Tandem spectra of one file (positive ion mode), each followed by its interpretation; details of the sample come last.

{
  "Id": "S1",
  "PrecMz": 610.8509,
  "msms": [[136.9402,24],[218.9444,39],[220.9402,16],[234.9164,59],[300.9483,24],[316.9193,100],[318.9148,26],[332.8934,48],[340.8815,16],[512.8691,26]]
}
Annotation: Likely inorganic or metal-containing ion. A better scan would help confirm this. tR 0.5 min.

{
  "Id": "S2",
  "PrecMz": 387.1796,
  "msms": [[105.0705,64,"C8H9+"],[121.0645,21,"C8H9O+"],[220.9414,14],[235.1717,10],[303.0322,13],[319.0954,61],[347.0246,31],[347.1512,7],[347.1834,100],[387.1812,74,"precursor"]]
}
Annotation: [M+H]+ of C22H26O6; a weak lead is Cc1ccc(C2OC3COC(c4ccc(C)cc4)OC3C(C(O)CO)O2)cc1 or something close to it. tR 0.5 min.
Chance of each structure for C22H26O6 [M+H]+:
  Cc1ccc(C2OC3COC(c4ccc(C)cc4)OC3C(C(O)CO)O2)cc1, p=0.41
  Cc1ccccc1C1OC2COC(c3ccccc3C)OC2C(C(O)CO)O1, p=0.05
  CC1(c2ccccc2)OC2COC(C)(c3ccccc3)OC2C(C(O)CO)O1, p=0.05
  Cc1ccc(C2OCC(C(O)C(O)C3COC(c4ccc(C)cc4)O3)O2)cc1, p=0.04
  Cc1ccc(C2OCC(C3OC(c4ccc(C)cc4)OC3C(O)CO)O2)cc1, p=0.04
  not listed, p=0.41

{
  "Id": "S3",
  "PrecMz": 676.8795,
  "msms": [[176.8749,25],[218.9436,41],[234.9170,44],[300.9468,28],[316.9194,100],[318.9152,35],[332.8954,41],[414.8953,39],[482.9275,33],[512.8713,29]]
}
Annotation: Likely inorganic or metal-containing ion. A better scan would help confirm this. tR 0.5 min.

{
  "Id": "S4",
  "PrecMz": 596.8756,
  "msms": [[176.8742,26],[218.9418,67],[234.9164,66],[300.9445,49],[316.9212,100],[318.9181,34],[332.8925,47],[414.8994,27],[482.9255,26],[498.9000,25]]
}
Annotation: Likely inorganic or metal-containing ion. tR 0.5 min.

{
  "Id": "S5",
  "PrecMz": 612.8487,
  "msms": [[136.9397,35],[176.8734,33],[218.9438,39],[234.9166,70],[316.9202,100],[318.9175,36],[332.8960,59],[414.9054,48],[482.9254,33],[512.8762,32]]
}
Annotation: Likely inorganic or metal-containing ion. A better scan would help confirm this. tR 0.5 min.

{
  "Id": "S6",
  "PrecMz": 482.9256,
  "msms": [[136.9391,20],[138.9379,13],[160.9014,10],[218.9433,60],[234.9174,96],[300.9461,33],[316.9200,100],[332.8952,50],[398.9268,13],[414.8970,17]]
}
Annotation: Likely inorganic or metal-containing ion. tR 0.5 min.

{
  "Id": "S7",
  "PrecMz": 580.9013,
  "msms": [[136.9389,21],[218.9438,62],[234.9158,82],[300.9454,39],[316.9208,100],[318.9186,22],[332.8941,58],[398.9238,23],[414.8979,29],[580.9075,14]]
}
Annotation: Likely inorganic or metal-containing ion. tR 0.5 min.

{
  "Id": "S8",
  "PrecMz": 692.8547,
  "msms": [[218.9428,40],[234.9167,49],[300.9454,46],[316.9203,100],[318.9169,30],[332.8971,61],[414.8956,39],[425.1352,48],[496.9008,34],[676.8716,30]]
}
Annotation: Likely inorganic or metal-containing ion. A better scan would help confirm this. tR 0.5 min.

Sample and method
Organism or sample type: Homo sapiens
Material: plasma
Title: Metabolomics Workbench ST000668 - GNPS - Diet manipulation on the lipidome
